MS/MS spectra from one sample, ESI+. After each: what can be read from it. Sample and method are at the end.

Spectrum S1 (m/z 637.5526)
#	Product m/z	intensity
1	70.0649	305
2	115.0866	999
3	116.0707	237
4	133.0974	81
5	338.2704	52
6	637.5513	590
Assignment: C38H73N2O5+; most likely C38H72N2O5 as [M+H]+. No structure assigned. Class: Carboxylic acids and derivatives. Observed at 22.5 min.
Peaks: 70.0649 C4H8N+; 115.0866 C5H11N2O+; 116.0707 C5H10NO2+; 133.0974 C5H13N2O2+; 338.2704 C20H36NO3+; 637.5513 C38H73N2O5+ (precursor)
Possible structures for C38H72N2O5 [M+H]+ (probability): CCCCCCCCC=CCCCCCCCC(=O)OC(CCCCCCC)CCCCCCC(=O)NC(CCCN)C(=O)O, p=12%; CCCCCCC=CCCCCCCCC(=O)OC(CCCCCCCC)CCCCCCCC(=O)NC(CCCN)C(=O)O, p=4%; CCCCCCCCC=CCCCCCCCC(=O)OC(CCCCCCCCCCCC)CC(=O)NC(CCCN)C(=O)O (in silico), p=4%; CCCCCCCCC=CCCCCCCCCCC(=O)OC(CCCCCC)CCCCCC(=O)NC(CCCN)C(=O)O, p=3%; other, p=77%

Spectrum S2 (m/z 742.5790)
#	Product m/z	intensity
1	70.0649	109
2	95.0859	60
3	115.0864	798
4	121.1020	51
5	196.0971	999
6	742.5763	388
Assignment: Ion formula probably C44H81KNO5+. This ion alone may not settle the call. Observed at 22.5 min.
Peaks: 70.0649 C4H8N+; 95.0859 C7H11+; 121.1020 C9H13+; 196.0971 C10H14NO3+; 742.5763 C44H81KNO5+ (precursor)

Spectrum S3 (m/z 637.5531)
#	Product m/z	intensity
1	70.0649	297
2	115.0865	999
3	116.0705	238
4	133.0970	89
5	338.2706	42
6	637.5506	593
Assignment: C38H73N2O5+; most likely C38H72N2O5 as [M+H]+. No structure assigned. Class: Carboxylic acids and derivatives. Observed at 22.5 min.
Peaks: 70.0649 C4H8N+; 115.0865 C5H11N2O+; 116.0705 C5H10NO2+; 133.0970 C5H13N2O2+; 637.5506 C38H73N2O5+ (precursor)
Possible structures for C38H72N2O5 [M+H]+ (probability): CCCCCCCCC=CCCCCCCCC(=O)OC(CCCCCCC)CCCCCCC(=O)NC(CCCN)C(=O)O, p=12%; CCCCCCC=CCCCCCCCC(=O)OC(CCCCCCCC)CCCCCCCC(=O)NC(CCCN)C(=O)O, p=4%; CCCCCCCCC=CCCCCCCCC(=O)OC(CCCCCCCCCCCC)CC(=O)NC(CCCN)C(=O)O (in silico), p=4%; CCCCCCCCC=CCCCCCCCCCC(=O)OC(CCCCCC)CCCCCC(=O)NC(CCCN)C(=O)O, p=3%; other, p=77%

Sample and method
Species: Vibrio
Acquired on: impact II
Extract: Wet
Medium: agar
Strain: Cn26-H1
Data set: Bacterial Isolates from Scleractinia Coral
